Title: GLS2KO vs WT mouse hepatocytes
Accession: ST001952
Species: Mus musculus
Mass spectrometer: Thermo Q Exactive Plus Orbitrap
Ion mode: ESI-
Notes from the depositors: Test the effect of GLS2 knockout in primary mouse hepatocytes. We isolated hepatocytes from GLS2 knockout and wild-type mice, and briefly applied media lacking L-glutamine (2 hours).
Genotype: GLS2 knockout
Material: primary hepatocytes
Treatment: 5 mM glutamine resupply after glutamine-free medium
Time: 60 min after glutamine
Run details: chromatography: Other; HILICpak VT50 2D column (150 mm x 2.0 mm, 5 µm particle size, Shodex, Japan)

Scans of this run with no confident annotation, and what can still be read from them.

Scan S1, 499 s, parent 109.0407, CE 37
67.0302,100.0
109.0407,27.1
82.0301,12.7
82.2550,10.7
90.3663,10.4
Mass differences fit HCN to 82.0301, C2H2O to 67.0302. Likely formula C5H6N2O ([M-H]-, ion C5H5N2O-).
Chance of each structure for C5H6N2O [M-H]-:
N-[(Z)-2-cyanoethenyl]acetamide, CC(=O)NC=CC#N (31%)
N-(1-cyanoethenyl)acetamide, C=C(C#N)NC(C)=O (12%)
1-Acetylimidazole, CC(=O)n1ccnc1 (4%)
not listed (53%)

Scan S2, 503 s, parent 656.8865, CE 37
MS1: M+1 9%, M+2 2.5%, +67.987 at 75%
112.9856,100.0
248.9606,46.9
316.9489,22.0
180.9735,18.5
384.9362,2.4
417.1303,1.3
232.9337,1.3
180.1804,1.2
Likely inorganic or metal-containing ion.

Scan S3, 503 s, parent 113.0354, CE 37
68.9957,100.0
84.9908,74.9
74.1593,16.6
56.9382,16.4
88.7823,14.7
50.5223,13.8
Best ion formula, uncertain: C4H5N2O2-. Some main peaks are unassigned, so the spectrum may be mixed. The spectrum may be mixed.

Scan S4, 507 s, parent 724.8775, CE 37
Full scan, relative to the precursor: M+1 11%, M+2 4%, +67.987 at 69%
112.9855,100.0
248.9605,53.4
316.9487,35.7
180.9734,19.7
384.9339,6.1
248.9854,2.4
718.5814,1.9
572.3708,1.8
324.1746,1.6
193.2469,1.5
Probably not a sample metabolite as such: salt cluster ion, C11H7O18F6Na8-.

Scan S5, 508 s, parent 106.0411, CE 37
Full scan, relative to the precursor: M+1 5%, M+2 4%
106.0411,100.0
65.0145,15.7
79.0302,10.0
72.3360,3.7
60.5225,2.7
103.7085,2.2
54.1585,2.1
Mass differences fit HCN to 79.0302. Likely formula C5H5N3 ([M-H]-, ion C5H4N3-).

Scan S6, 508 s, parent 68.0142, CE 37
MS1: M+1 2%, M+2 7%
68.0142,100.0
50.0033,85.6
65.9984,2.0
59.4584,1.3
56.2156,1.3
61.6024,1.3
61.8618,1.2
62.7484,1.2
Mass differences fit H2O to 50.0033. The ion is C3H2NO-. Another ion of the same compound would help confirm this.

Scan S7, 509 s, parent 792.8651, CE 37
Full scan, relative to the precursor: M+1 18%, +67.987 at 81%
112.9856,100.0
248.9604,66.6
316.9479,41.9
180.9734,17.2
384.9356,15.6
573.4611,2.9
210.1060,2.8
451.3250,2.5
Probably not a sample metabolite as such: salt cluster ion, C12H8O20F6Na9-.

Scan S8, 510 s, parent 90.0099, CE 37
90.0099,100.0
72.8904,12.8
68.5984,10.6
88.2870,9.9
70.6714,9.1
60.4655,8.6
The ion is C4N3-. Another ion of the same compound would help confirm this.

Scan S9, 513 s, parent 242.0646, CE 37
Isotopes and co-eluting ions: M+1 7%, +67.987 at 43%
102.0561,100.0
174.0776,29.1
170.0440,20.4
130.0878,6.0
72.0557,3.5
No formula scored well. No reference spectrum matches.

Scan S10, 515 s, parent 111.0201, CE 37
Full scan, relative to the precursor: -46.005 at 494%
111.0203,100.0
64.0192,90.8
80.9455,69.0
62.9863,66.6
The ion is C4H3N2O2-.

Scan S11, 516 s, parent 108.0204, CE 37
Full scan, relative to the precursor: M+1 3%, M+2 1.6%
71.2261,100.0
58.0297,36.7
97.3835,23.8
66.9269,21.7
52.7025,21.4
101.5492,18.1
The ion is C4H2N3O-. A better scan would help confirm this. Some main peaks are unassigned, so the spectrum may be mixed.

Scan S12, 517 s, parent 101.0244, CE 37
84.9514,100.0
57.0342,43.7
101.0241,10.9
Mass differences fit CO2 to 57.0342. Likely formula C4H6O3 ([M-H]-, ion C4H5O3-). The spectrum may be mixed.

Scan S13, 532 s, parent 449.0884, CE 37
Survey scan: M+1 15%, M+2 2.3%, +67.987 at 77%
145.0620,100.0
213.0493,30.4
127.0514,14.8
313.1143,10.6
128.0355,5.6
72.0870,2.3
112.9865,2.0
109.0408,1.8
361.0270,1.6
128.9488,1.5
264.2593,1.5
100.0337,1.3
No formula scored well. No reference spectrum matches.

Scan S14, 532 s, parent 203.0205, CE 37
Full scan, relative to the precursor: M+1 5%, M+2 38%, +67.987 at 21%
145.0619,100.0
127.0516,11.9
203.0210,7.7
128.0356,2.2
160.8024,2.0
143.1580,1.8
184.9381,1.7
No formula scored well. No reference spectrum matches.

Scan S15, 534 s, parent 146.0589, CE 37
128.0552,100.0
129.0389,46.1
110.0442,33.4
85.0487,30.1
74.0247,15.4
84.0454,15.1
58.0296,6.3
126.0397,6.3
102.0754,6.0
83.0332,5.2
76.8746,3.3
No formula scored well. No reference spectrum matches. The spectrum may be mixed.

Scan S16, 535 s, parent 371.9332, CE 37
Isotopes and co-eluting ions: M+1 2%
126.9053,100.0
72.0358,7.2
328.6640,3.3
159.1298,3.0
Likely inorganic or metal-containing ion.
